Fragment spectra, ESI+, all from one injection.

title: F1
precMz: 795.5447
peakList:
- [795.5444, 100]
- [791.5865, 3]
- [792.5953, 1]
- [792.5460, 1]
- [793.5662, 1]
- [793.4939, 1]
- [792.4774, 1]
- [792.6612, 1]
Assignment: Tentative composition C39H80NaO14+. This ion alone may not settle the call. tR 6.6 min.

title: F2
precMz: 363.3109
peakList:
- [363.3100, 100, "precursor"]
- [89.0596, 82]
- [195.1221, 67, "C8H19O5+ (loss of C12H24)"]
- [133.0858, 57]
- [177.1126, 19]
- [85.1017, 15, "C6H13+"]
- [107.0708, 11, "C4H11O3+"]
- [169.1948, 8, "C12H25+ (loss of C8H18O5)"]
- [151.0973, 7, "C6H15O4+"]
- [99.1167, 7, "C7H15+"]
- [257.2481, 6, "C16H33O2+ (loss of C4H10O3)"]
- [319.2852, 5, "C18H39O4+ (loss of C2H4O)"]
- [90.0635, 4]
- [113.1311, 4]
- [213.2195, 4]
- [196.1265, 4]
- [97.1014, 3]
- [134.0871, 3]
- [127.1483, 3]
- [170.1991, 3]
- [197.1327, 2]
Assignment: Tentatively 3,6,9,12-Tetraoxatetracosan-1-ol, CCCCCCCCCCCCOCCOCCOCCOCCO or a related isomer (C20H42O5, [M+H]+). (p = 0.58). tR 6.5 min.
Candidates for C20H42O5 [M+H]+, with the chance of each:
3,6,9,12-Tetraoxatetracosan-1-ol, CCCCCCCCCCCCOCCOCCOCCOCCO (41%)
something else (59%)

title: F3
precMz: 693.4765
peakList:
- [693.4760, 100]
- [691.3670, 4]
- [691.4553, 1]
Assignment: Tentative composition C34H70NaO12+. This ion alone may not settle the call. tR 6.3 min.

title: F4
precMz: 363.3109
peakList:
- [363.3108, 100, "precursor"]
- [89.0599, 89]
- [195.1235, 85, "C8H19O5+ (loss of C12H24)"]
- [133.0857, 50]
- [177.1127, 21]
- [85.1006, 19, "C6H13+"]
- [107.0699, 13, "C4H11O3+"]
- [169.1970, 11]
- [257.2480, 8, "C16H33O2+ (loss of C4H10O3)"]
- [196.1255, 8]
- [99.1162, 8, "C7H15+"]
- [151.0959, 6, "C6H15O4+"]
- [113.1319, 5, "C8H17+"]
- [127.1473, 4, "C9H19+"]
- [213.2196, 4]
- [319.2829, 3]
- [90.0631, 3]
- [83.0859, 3]
- [301.2756, 3]
Assignment: Tentatively 3,6,9,12-Tetraoxatetracosan-1-ol, CCCCCCCCCCCCOCCOCCOCCOCCO or a related isomer (C20H42O5, [M+H]+). Class: Organooxygen compounds. (p = 0.58). tR 6.5 min.
Candidates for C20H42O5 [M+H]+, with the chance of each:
3,6,9,12-Tetraoxatetracosan-1-ol, CCCCCCCCCCCCOCCOCCOCCOCCO (41%)
something else (59%)

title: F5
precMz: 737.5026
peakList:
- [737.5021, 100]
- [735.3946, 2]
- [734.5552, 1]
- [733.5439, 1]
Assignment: Tentative composition C36H74NaO13+. This scan alone may not settle the call. tR 6.3 min.

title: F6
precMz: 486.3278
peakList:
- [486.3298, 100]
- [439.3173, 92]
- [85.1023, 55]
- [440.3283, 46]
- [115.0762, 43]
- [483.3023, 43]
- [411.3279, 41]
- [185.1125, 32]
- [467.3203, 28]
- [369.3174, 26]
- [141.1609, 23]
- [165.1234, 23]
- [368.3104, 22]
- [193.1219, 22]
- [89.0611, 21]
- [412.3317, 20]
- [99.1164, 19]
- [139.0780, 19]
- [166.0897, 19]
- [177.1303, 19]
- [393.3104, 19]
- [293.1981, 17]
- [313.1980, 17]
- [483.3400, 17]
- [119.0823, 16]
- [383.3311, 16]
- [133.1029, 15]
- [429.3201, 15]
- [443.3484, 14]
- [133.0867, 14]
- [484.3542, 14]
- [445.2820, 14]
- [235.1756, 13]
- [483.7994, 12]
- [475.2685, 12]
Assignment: Tentative composition C30H45O5+. What was isolated is the M+1 isotope of that ion. tR 6.5 min.

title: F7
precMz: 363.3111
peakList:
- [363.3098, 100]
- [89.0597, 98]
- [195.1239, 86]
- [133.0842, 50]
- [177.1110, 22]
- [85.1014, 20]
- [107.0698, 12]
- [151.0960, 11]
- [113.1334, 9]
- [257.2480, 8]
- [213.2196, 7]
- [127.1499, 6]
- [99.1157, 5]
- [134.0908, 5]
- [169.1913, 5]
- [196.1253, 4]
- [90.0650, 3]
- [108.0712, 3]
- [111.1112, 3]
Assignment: Composition C20H43O5+; not identified further. This scan alone may not settle the call. tR 6.5 min.

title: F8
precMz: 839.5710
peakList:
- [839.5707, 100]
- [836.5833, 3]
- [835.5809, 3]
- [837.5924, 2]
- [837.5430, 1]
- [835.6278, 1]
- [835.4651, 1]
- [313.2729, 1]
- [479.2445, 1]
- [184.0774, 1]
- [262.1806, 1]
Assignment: Tentative composition C41H84NaO15+. This ion alone may not settle the call. tR 6.6 min.

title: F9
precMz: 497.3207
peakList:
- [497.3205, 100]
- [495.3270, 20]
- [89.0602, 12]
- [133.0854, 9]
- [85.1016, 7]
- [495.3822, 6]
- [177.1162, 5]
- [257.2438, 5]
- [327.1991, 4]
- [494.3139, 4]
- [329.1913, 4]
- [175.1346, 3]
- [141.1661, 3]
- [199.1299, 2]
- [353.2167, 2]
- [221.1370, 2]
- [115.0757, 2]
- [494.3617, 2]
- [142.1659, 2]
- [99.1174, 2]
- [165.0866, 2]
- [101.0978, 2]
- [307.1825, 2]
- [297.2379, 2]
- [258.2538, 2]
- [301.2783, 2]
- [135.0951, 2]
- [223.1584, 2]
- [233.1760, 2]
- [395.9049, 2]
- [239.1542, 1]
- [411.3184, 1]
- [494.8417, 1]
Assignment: Low-mass fragments fit 115.0757 C6H11O2+, 99.1174 C7H15+, 89.0602 C4H9O2+, 85.1016 C6H13+. Often a marker: 89.0602 (polyethylene glycol unit); isomers are possible. No confident formula. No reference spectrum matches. tR 6.5 min.

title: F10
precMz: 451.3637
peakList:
- [451.3627, 100, "precursor"]
- [89.0599, 80]
- [133.0858, 64]
- [283.1754, 47, "C12H27O7+ (loss of C12H24)"]
- [177.1125, 46]
- [257.2479, 23, "C16H33O2+ (loss of C8H18O5)"]
- [169.1970, 12]
- [99.1177, 11, "C7H15+"]
- [85.1021, 11, "C6H13+"]
- [301.2746, 11, "C18H37O3+ (loss of C6H14O4)"]
- [213.2221, 9, "C14H29O+"]
- [407.3380, 7, "C22H47O6+ (loss of C2H4O)"]
- [221.1380, 7]
- [117.0912, 6, "C6H13O2+"]
- [195.1224, 6, "C8H19O5+"]
- [113.1333, 5, "C8H17+"]
- [134.0910, 5]
- [284.1808, 5]
- [363.3083, 4]
- [239.1484, 4, "C10H23O6+"]
- [258.2503, 4]
- [178.1145, 4]
- [111.1177, 3, "C8H15+"]
- [90.0631, 3]
- [107.0701, 3]
- [245.1602, 3]
- [87.0420, 3]
- [127.1484, 3]
- [265.1648, 2]
Assignment: Tentatively Hexaethylene glycol monododecyl ether, CCCCCCCCCCCCOCCOCCOCCOCCOCCOCCO or a related isomer (C24H50O7, [M+H]+). Class: Organooxygen compounds. (p = 0.54). tR 6.5 min.
Candidates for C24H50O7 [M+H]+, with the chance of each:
Hexaethylene glycol monododecyl ether, CCCCCCCCCCCCOCCOCCOCCOCCOCCOCCO (54%)
something else (46%)

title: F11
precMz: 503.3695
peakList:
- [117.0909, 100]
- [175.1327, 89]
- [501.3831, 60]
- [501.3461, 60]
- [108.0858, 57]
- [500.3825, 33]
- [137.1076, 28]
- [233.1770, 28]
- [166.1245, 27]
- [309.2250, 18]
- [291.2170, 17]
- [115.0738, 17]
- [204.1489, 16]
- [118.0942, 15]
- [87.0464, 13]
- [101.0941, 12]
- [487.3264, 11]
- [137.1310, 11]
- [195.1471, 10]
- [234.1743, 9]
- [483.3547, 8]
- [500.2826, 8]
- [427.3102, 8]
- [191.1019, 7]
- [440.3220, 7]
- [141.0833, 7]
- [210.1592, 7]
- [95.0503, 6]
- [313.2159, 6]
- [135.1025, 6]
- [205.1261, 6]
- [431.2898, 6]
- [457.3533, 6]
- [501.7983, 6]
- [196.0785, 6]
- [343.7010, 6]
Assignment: Low-mass fragments fit 137.1076 C8H13N2+, 117.0909 C6H13O2+. No confident formula. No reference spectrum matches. tR 6.6 min.

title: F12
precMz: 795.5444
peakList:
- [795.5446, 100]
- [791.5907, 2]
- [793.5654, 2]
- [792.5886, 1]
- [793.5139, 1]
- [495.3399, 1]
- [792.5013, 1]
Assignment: Tentative composition C39H80NaO14+. This ion alone may not settle the call. tR 6.6 min.

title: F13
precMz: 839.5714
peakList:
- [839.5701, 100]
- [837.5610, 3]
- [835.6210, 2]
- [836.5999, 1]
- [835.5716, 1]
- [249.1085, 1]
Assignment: Tentative composition C41H84NaO15+. This ion alone may not settle the call. tR 6.6 min.

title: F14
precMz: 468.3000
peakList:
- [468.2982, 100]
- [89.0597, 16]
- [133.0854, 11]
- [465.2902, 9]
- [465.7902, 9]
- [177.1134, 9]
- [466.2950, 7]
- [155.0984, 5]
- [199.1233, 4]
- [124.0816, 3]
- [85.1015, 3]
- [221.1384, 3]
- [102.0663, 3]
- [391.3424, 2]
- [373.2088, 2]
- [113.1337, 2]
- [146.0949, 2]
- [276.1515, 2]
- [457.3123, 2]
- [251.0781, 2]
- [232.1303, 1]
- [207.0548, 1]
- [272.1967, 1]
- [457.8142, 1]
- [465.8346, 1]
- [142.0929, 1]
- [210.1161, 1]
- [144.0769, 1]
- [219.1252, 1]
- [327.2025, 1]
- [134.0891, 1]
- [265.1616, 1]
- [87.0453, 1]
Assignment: Low-mass fragments fit 144.0769 C5H10N3O2+, 102.0663 C3H8N3O+, 89.0597 C4H9O2+, 85.1015 C6H13+. Often a marker: 89.0597 (polyethylene glycol unit); isomers are possible. No confident formula. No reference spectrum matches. tR 6.3 min.

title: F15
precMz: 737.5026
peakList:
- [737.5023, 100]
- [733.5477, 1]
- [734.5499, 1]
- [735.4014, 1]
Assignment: Tentative composition C36H74NaO13+. This scan alone may not settle the call. tR 6.4 min.

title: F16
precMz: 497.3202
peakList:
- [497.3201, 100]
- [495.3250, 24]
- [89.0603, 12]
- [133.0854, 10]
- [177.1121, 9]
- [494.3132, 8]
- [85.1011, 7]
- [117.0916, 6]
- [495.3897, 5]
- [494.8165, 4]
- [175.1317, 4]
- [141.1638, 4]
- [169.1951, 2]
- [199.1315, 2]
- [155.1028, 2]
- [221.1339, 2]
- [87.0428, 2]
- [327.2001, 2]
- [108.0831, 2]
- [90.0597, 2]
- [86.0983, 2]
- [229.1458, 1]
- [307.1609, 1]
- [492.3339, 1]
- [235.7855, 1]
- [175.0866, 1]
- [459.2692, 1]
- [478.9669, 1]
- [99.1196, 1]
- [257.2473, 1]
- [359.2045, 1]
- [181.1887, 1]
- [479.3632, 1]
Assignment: Low-mass fragments fit 169.1951 C12H25+, 141.1638 C10H21+, 117.0916 C6H13O2+, 89.0603 C4H9O2+, 85.1011 C6H13+. Often a marker: 89.0603 (polyethylene glycol unit); isomers are possible. No confident formula. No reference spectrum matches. tR 6.5 min.
